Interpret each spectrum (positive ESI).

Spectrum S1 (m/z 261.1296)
71.0495 [2.2%] <C4H7O+>
97.1014 [2.0%] <C7H13+>
107.0856 [4.8%] <C8H11+>
125.0961 [11.3%]
143.1068 [14.7%] <C8H15O2+>
162.0801 [3.1%]
171.0855 [13.7%]
180.0907 [5.7%]
243.0314 [4.2%]
261.1307 [100.0%] <C10H22NaO6+ precursor>
Assignment: Best ion formula, uncertain: C10H22NaO6+. Another ion of the same compound would help confirm this. RT = 54 s

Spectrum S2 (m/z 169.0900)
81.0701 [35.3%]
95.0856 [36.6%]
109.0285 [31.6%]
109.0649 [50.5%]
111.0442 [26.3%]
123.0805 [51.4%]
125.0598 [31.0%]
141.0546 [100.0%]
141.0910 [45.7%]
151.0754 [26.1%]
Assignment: Unassigned. RT = 54 s

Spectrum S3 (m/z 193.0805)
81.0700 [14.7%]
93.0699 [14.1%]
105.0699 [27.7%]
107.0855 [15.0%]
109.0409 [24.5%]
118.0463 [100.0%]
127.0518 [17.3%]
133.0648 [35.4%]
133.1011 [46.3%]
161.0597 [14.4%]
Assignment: Small ions: 107.0855 C8H11+, 105.0699 C8H9+, 93.0699 C7H9+, 81.0700 C6H9+. RT = 55 s

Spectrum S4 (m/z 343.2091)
140.0686 [4.0%]
181.0493 [11.4%]
183.0993 [100.0%] <C8H16NaO3+>
Assignment: Best ion formula, uncertain: C16H32NaO6+. RT = 55 s

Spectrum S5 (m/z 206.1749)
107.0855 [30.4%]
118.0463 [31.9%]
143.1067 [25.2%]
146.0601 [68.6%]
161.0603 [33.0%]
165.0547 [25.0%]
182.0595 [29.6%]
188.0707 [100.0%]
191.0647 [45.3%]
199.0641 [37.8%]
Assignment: Best ion formula, uncertain: C10H24NO3+. Much of the strong signal is not assigned to this ion. RT = 56 s

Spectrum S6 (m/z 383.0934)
97.0282 [4.0%] <C5H5O2+>
140.0677 [11.9%]
157.0496 [4.6%] <C7H9O4+>
181.0834 [9.6%] <C8H14NaO3+>
183.0994 [4.4%] <C8H16NaO3+>
185.0422 [29.5%] <C6H10NaO5+>
221.0412 [14.2%] <C9H10NaO5+>
223.0948 [4.8%] <C10H16NaO4+>
225.1102 [30.9%]
383.0930 [100.0%] <C15H20NaO10+ precursor>
Assignment: The ion is C15H20NaO10+. RT = 57 s

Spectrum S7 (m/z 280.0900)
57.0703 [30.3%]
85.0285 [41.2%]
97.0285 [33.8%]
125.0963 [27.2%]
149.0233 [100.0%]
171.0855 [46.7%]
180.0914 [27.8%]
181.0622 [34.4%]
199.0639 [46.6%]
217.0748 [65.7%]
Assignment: Small ions: 97.0285 C5H5O2+, 85.0285 C4H5O2+, 57.0703 C4H9+. RT = 57 s

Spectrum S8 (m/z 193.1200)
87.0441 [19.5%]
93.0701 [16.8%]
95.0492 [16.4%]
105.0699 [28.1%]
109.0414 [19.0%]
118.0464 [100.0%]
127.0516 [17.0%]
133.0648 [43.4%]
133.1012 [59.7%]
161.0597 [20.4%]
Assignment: Small ions: 87.0441 C4H7O2+. RT = 58 s

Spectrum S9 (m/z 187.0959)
81.0701 [65.0%] <C6H9+>
95.0856 [43.7%] <C7H11+ loss of C2H4O4>
109.0649 [47.3%] <C7H9O+ loss of C2H6O3>
118.0464 [46.8%]
123.0805 [73.7%]
141.0911 [72.0%] <C8H13O2+ loss of CH2O2>
144.0256 [42.3%]
146.0602 [52.3%]
151.0756 [44.7%] <C9H11O2+ loss of 2 H2O>
153.0310 [100.0%]
Assignment: C9H15O4+; most likely C9H14O4 as [M+H]+. No structure assigned. RT = 59 s

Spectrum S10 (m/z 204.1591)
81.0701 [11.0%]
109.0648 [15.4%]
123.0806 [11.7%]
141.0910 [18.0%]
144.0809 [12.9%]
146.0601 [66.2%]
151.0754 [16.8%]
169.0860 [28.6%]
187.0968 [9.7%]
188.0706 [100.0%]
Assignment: Best ion formula, uncertain: C10H22NO3+. A better scan would help confirm this. Much of the strong signal is not assigned to this ion. RT = 59 s

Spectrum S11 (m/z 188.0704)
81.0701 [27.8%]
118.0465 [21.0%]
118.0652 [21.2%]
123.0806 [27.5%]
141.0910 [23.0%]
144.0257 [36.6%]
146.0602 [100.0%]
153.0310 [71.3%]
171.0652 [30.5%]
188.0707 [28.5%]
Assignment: Best ion formula, uncertain: C11H10NO2+. RT = 60 s

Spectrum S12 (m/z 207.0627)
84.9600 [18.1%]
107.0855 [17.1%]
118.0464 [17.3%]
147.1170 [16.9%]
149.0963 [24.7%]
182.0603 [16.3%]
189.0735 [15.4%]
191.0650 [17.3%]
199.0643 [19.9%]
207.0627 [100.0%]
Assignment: The ion is C9H12NaO4+. Another ion of the same compound would help confirm this. RT = 60 s

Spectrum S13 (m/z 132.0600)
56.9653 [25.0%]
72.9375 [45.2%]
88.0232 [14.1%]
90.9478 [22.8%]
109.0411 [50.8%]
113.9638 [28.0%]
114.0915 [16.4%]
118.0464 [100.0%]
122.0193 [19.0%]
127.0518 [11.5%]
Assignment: Not annotated. RT = 62 s

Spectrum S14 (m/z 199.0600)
74.0967 [14.9%]
93.0699 [11.7%] <C7H9+>
95.0492 [45.5%] <C6H7O+>
123.0442 [21.7%] <C7H7O2+ loss of C2H4O3>
135.0805 [16.7%]
140.0469 [100.0%] <C7H8O3+•>
153.0911 [14.3%]
155.0704 [24.0%] <C8H11O3+ loss of CO2>
163.0755 [9.3%]
181.0859 [21.6%]
Assignment: [M+H]+ of C9H10O5; a weak lead is Syringic acid, COc1cc(C(=O)O)cc(OC)c1O or something close to it. Class: Benzene and substituted derivatives. RT = 62 s.
Possible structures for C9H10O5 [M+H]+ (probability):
Syringic acid, COc1cc(C(=O)O)cc(OC)c1O: 16%
3-Hydroxy-4,5-dimethoxybenzoic acid, COc1cc(C(=O)O)cc(O)c1OC: 16%
not listed: 68%

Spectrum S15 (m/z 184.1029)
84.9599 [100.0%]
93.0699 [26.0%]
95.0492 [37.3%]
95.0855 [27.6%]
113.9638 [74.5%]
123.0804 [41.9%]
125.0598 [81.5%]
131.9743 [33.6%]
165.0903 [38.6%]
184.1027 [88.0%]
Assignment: Unassigned. RT = 62 s

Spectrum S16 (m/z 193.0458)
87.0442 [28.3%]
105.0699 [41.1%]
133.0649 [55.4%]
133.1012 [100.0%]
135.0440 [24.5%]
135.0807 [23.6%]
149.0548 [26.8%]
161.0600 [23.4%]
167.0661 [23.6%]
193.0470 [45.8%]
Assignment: Best ion formula, uncertain: C8H10NaO4+. Another ion of the same compound would help confirm this. RT = 63 s

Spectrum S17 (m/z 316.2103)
81.0700 [3.7%] <C6H9+>
99.0441 [6.6%] <C5H7O2+>
102.0916 [7.9%] <C5H12NO+>
114.0914 [11.4%] <C6H12NO+>
123.1169 [4.1%] <C9H15+>
159.0655 [22.8%] <C7H11O4+>
176.0922 [21.1%] <C7H14NO4+>
187.1116 [9.4%] <C13H15O+>
216.1233 [76.2%] <C10H18NO4+>
316.2119 [100.0%] <C16H30NO5+ precursor>
Assignment: [M+H]+ of C16H29NO5; best candidate, uncertain: COC(=O)CCC(=O)OCCN1C(C)(C)CC(O)CC1(C)C. RT = 64 s.
Possible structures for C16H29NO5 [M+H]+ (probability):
COC(=O)CCC(=O)OCCN1C(C)(C)CC(O)CC1(C)C: 62%
C=C(CC(=O)OC)OOCCN1C(C)(C)CC(O)CC1(C)C: 6%
COC(=O)CCC(=O)OCCN1C(C)(C)CCC(O)C1(C)C: 3%
not listed: 29%

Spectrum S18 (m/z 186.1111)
81.0701 [34.5%] <C6H9+>
84.9599 [64.1%]
85.0649 [43.1%] <C5H9O+>
107.0856 [26.6%] <C8H11+ loss of CH5NO3>
109.0649 [44.8%] <C7H9O+ loss of C2H7NO2>
111.0804 [28.1%] <C7H11O+ loss of C2H5NO2>
123.0805 [45.9%]
125.0598 [100.0%] <C7H9O2+ loss of C2H7NO>
151.0755 [49.9%] <C9H11O2+ loss of H2O + NH3>
167.1068 [24.0%]
Assignment: Best ion formula, uncertain: C9H16NO3+. A better scan would help confirm this. RT = 64 s

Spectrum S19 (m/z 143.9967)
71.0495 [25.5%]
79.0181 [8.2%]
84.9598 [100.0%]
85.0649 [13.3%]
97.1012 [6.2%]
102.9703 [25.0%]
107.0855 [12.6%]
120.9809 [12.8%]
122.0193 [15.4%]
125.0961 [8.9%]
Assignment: Probably not a sample metabolite as such: calcium adduct ion, CaC3H6NO3+. RT = 67 s

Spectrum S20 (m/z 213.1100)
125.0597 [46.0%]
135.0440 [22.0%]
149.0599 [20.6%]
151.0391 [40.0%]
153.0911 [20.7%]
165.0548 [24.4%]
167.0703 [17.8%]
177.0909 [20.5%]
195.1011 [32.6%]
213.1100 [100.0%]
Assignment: No confident match or formula. RT = 67 s

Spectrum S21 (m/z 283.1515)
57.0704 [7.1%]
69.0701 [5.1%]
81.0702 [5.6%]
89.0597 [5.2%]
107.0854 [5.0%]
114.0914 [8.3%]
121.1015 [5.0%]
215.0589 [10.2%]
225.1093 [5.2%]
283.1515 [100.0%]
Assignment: Small ions: 107.0854 C8H11+, 89.0597 C4H9O2+, 81.0702 C6H9+, 69.0701 C5H9+, 57.0704 C4H9+. RT = 67 s

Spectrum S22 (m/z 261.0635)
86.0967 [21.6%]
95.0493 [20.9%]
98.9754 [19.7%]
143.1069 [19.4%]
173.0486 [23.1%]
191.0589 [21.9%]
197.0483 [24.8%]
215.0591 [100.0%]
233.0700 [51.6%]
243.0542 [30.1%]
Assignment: Reads as metal adduct ion. RT = 69 s

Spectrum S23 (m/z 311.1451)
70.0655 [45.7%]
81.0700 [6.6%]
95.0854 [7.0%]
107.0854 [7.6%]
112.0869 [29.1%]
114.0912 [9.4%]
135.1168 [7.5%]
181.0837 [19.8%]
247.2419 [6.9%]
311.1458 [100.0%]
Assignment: Small ions: 135.1168 C10H15+, 107.0854 C8H11+, 95.0854 C7H11+, 81.0700 C6H9+, 70.0655 C4H8N+. RT = 69 s

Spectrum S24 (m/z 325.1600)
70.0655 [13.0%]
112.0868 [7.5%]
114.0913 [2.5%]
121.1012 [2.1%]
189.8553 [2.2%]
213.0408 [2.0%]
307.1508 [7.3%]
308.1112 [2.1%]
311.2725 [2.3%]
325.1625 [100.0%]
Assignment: Candidate ion formulas, none certain: C13H21N6O4+ 0.33. Mass differences fit H2O to 307.1508. Small ions: 112.0868 C5H10N3+, 70.0655 C4H8N+. RT = 69 s

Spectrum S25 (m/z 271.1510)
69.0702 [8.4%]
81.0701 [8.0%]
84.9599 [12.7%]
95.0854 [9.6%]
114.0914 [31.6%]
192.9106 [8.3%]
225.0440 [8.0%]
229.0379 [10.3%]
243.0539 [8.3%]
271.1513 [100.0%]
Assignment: Small ions: 95.0854 C7H11+, 81.0701 C6H9+, 69.0702 C5H9+. RT = 71 s

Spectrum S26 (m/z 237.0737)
81.0700 [13.7%] <C6H9+>
87.0440 [28.0%] <C4H7O2+>
95.0491 [29.8%] <C6H7O+>
95.0856 [24.2%] <C7H11+>
151.0388 [12.9%] <C8H7O3+ loss of C2H7NaO2>
167.0702 [13.0%] <C9H11O3+ loss of CH3NaO2>
172.9522 [31.7%]
213.9231 [40.1%]
219.1020 [12.8%]
237.0734 [100.0%] <C10H14NaO5+ precursor>
Assignment: C10H14NaO5+; most likely C10H14O5 as [M+Na]+. No structure assigned. A better scan would help confirm this. RT = 72 s

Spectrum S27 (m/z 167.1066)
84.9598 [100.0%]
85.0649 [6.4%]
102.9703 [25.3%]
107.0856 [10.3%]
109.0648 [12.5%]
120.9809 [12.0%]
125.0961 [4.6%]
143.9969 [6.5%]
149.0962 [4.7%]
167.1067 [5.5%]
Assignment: C10H15O2+; most likely C10H14O2 as [M+H]+. No structure assigned. Much of the strong signal is not assigned to this ion. RT = 72 s

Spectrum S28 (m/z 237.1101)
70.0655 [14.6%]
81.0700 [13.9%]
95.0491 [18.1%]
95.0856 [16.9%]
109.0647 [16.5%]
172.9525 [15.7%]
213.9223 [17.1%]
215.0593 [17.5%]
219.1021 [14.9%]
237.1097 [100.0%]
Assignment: Small ions: 95.0856 C7H11+, 81.0700 C6H9+, 70.0655 C4H8N+. RT = 72 s

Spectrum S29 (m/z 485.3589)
102.0915 [100.0%] <C5H12NO+>
123.1167 [7.0%] <C9H15+>
140.0681 [24.9%]
184.1693 [30.5%] <C11H22NO+>
225.1099 [24.1%]
283.1516 [10.6%]
302.1964 [7.9%] <C15H28NO5+>
385.2690 [5.4%] <C20H37N2O5+>
453.0841 [5.5%]
485.3578 [73.2%] <C26H49N2O6+ precursor>
Assignment: [M+H]+ of C26H48N2O6; a weak lead is CC1(C)CC(OC(=O)CCC(=O)OC2CC(C)(C)N(CCO)C(C)(C)C2)CC(C)(C)N1CCO or something close to it. RT = 72 s.
Possible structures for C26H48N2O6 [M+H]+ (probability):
CC1(C)CC(OC(=O)CCC(=O)OC2CC(C)(C)N(CCO)C(C)(C)C2)CC(C)(C)N1CCO: 39%
CCON1C(C)(C)CC(OC(=O)CCC(=O)OC2CC(C)(C)N(OCC)C(C)(C)C2)CC1(C)C: 6%
not listed: 55%

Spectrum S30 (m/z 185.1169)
81.0701 [13.5%] <C6H9+>
84.9599 [100.0%]
85.0649 [34.6%] <C5H9O+>
102.9703 [19.5%]
107.0856 [22.6%] <C8H11+ loss of C2H6O3>
109.0649 [32.2%] <C7H9O+ loss of C3H8O2>
125.0598 [19.5%] <C7H9O2+ loss of C3H8O>
125.0961 [18.2%]
143.9969 [17.0%]
167.1068 [27.2%] <C10H15O2+ loss of H2O>
Assignment: C10H17O3+; most likely C10H16O3 as [M+H]+. No structure assigned. RT = 73 s

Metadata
Sample origin: Homo sapiens
Acquired on: Q Exactive
Preparation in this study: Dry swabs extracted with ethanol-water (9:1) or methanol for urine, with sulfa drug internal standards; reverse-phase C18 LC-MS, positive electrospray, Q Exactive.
Run details: clinical group: healthy; material: anal region; extract: ethanol-water (9:1); method: C18 positive ESI, Q Exactive
Title: Amerindians UrbanizationGradient
Accession: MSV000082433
